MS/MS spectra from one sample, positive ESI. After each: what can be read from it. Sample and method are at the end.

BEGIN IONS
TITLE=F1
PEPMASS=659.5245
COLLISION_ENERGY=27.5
57.071 96 C4H9+
71.086 237 C5H11+
81.071 111 C6H9+
85.102 121 C6H13+
89.060 262
90.977 107
133.086 214
355.285 128
377.266 134
437.363 144
459.345 125 C27H48NaO4+
493.427 102
591.497 298 C35H68NaO5+
659.523 999 C39H72NaO6+ precursor
END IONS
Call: Ion C39H72NaO6+, likely [M+Na]+ of C39H72O6; structure open. A better scan would help confirm this. It comes off at 13.6 min.

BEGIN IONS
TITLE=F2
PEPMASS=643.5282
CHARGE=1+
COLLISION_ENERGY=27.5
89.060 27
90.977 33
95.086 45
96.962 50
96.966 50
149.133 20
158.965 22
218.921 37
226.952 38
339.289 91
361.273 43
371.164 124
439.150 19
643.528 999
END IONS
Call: Best ion formula, uncertain: C39H72NaO5+. It comes off at 13.6 min.

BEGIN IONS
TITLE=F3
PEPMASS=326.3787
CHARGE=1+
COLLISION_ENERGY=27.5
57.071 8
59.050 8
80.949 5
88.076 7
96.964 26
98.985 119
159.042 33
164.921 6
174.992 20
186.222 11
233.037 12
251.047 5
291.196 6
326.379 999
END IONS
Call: Best ion formula, uncertain: C22H48N+. It comes off at 13.6 min.

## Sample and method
Species: Homo sapiens
Instrument: Thermo Q Exactive Orbitrap
Extract: hexane phase (neutral lipids)
Material: adipose tissue
Clinical group: healthy
This injection: extraction phase: HEX; chromatography: Reversed phase; Thermo Accucore C18 (150 x 2.1mm,2.6um)
Project: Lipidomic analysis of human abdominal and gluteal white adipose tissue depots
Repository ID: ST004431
